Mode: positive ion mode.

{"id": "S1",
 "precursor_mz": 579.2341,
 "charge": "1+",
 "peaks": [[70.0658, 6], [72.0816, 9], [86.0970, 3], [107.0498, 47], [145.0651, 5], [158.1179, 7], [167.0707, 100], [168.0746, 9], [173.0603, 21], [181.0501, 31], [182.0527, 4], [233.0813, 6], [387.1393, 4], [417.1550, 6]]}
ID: Small ions: 107.0498 C7H7O+, 72.0816 C4H10N+, 70.0658 C4H8N+. Retention time: 9.6 min.

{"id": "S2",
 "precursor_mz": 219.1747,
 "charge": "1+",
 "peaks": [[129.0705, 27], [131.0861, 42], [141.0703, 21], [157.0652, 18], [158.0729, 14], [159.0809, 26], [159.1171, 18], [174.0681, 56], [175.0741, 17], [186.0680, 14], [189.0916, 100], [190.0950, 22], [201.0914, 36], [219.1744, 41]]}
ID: Ion formula C15H23O+; adduct and structure open. Much of the strong signal is not assigned to this ion. Retention time: 10.0 min.

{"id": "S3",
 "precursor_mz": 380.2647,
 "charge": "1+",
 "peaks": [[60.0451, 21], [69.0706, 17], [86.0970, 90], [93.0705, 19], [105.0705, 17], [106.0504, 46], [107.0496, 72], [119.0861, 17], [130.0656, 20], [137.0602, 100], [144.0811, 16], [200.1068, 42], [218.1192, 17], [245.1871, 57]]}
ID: Ion formula probably C18H38NO7+. This ion alone may not settle the call. (p = 0.88). Retention time: 10.1 min.

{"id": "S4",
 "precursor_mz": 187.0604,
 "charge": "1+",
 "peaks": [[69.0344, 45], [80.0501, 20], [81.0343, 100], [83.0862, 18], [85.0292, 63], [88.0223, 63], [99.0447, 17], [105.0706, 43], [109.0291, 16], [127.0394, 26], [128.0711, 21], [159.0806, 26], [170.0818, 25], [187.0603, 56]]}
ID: Peaks explained: 127.0394 C6H7O3+, 85.0292 C4H5O2+, 81.0343 C5H5O+, 69.0344 C4H5O+. Ion formula probably C8H11O5+. (p = 0.79). Retention time: 10.2 min.
Ranked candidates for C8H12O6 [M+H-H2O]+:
- CC(=O)OC1C(O)C2COC(O2)C1O (7%)
- CC(=O)OC1C2OCC(O2)C(O)C1O (5%)
- none of these (88%)

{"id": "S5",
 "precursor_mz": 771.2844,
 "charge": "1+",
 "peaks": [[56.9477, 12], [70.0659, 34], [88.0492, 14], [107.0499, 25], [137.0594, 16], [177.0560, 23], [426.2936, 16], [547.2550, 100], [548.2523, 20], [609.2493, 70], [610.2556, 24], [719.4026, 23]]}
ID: Small ions: 107.0499 C7H7O+, 70.0659 C4H8N+. Possible markers: 70.0659 (proline immonium). Retention time: 10.4 min.

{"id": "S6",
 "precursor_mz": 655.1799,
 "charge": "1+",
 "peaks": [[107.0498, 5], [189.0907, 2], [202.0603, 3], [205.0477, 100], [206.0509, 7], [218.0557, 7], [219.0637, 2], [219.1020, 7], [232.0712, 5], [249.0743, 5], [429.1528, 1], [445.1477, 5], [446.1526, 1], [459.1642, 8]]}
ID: Ion formula probably C34H32NaO12+. (p = 0.64). Retention time: 10.4 min.

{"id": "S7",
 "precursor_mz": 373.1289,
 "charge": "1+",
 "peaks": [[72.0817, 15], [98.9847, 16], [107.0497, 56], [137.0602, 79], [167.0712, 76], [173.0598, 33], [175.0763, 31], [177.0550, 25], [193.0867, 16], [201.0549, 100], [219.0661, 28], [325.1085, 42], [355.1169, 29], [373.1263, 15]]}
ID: Main product ions: 201.0549 C12H9O3+, 137.0602 C8H9O2+. C20H21O7+; most likely C20H20O7 as [M+H]+. No structure assigned. (p = 0.75). Retention time: 10.4 min.
Ranked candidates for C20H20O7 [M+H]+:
- COc1cc(C2OC(=O)C3C(c4ccc(O)c(OC)c4)OCC23)ccc1O (14%)
- none of these (86%)

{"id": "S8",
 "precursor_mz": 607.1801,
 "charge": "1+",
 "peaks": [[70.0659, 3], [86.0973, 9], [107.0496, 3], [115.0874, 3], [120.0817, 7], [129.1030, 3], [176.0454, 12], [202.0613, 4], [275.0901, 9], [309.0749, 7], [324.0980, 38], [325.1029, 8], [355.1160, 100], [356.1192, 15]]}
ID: Ion formula C27H36KO13+; adduct and structure open. This ion alone may not settle the call. Retention time: 10.5 min.

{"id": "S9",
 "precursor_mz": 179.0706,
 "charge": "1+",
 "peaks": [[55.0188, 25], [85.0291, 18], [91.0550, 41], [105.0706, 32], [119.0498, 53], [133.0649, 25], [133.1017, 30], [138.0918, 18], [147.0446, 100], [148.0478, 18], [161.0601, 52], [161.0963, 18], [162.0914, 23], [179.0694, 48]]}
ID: Fragment formulas: 161.0601 C10H9O2+, 147.0446 C9H7O2+, 119.0498 C8H7O+, 91.0550 C7H7+. [M+H]+ of C10H10O3; probably Coniferyl aldehyde, COc1cc(C=CC=O)ccc1O or a near isomer. (p = 0.79). Retention time: 10.6 min.
Ranked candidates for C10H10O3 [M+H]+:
- Coniferyl aldehyde, COc1cc(C=CC=O)ccc1O (34%)
- Methyl 4-hydroxycinnamate, COC(=O)C=Cc1ccc(O)cc1 (15%)
- 3-(3-hydroxy-4-methoxyphenyl)prop-2-enal, COc1ccc(C=CC=O)cc1O (13%)
- none of these (38%)

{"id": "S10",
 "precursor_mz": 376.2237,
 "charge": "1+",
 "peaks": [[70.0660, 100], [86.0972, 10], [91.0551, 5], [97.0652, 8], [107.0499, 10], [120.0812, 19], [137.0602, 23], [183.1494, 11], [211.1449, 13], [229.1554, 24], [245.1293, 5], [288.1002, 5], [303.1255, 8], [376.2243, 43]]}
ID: Fragment formulas: 229.1554 C11H21N2O3+, 137.0602 C8H9O2+, 120.0812 C8H10N+, 70.0660 C4H8N+. C20H30N3O4+; most likely C20H29N3O4 as [M+H]+. No structure assigned. (p = 0.89). Retention time: 10.6 min.
Ranked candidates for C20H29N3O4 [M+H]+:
- Phe-Pro-Ile, CCC(C)C(NC(=O)C1CCCN1C(=O)C(N)Cc1ccccc1)C(=O)O (18%)
- Leu-Pro-Phe, CC(C)CC(N)C(=O)N1CCCC1C(=O)NC(Cc1ccccc1)C(=O)O (12%)
- Ile-Pro-Phe, CCC(C)C(N)C(=O)N1CCCC1C(=O)NC(Cc1ccccc1)C(=O)O (11%)
- Pro-Leu-Phe, CC(C)CC(NC(=O)C1CCCN1)C(=O)NC(Cc1ccccc1)C(=O)O (6%)
- none of these (53%)

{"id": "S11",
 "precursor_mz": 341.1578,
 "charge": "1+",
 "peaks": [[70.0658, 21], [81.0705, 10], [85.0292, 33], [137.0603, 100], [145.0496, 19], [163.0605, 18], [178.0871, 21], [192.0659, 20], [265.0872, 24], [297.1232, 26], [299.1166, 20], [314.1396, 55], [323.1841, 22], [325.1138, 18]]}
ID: Small ions: 137.0603 C8H9O2+, 85.0292 C4H5O2+, 81.0705 C6H9+, 70.0658 C4H8N+. Possible markers: 70.0658 (proline immonium). Retention time: 10.7 min.

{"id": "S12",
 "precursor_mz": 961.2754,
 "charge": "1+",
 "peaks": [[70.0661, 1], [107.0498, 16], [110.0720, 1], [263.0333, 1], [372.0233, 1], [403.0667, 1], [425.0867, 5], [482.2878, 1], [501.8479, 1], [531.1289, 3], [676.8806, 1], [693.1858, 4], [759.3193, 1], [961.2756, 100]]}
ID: Small ions: 110.0720 C5H8N3+, 107.0498 C7H7O+. Retention time: 10.7 min.

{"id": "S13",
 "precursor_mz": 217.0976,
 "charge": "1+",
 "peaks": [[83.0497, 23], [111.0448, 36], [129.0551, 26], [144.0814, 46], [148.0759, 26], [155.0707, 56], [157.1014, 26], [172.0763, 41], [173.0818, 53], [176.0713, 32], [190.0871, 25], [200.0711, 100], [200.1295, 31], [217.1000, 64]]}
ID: Losses from the precursor: NH3 to 200.0711, HCN to 190.0871, CH3NO to 172.0763. Small ions: 144.0814 C10H10N+, 111.0448 C6H7O2+, 83.0497 C5H7O+. Retention time: 10.7 min.

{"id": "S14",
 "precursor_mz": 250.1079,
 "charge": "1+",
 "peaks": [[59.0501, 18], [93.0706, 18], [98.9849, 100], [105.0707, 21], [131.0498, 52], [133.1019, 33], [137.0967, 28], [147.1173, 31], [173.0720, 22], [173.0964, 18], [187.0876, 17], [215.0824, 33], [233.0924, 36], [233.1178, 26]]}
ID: Ion formula probably C13H16NO4+. This ion alone may not settle the call. (p = 0.76). Retention time: 10.7 min.

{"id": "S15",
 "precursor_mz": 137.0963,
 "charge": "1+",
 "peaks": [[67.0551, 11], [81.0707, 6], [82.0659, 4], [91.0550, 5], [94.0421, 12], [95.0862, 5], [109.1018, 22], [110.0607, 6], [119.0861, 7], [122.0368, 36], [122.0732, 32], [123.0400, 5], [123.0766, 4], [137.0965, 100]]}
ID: C9H13O+; most likely C9H12O as [M+H]+. No structure assigned. (p = 0.95). Retention time: 10.7 min.
Ranked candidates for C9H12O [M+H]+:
- Mesitol, Cc1cc(C)c(O)c(C)c1 (18%)
- 2,4,4-trimethylcyclohexa-2,5-dien-1-one, CC1=CC(C)(C)C=CC1=O (18%)
- 2,3,6-Trimethylphenol, Cc1ccc(C)c(O)c1C (6%)
- 3,4,5-trimethylphenol, Cc1cc(O)cc(C)c1C (5%)
- 2,3,5-trimethylphenol, Cc1cc(C)c(C)c(O)c1 (4%)
- none of these (49%)

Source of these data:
Organism: Cyrtopodium glutiniferum
Acquired on: Q Exactive Plus
Preparation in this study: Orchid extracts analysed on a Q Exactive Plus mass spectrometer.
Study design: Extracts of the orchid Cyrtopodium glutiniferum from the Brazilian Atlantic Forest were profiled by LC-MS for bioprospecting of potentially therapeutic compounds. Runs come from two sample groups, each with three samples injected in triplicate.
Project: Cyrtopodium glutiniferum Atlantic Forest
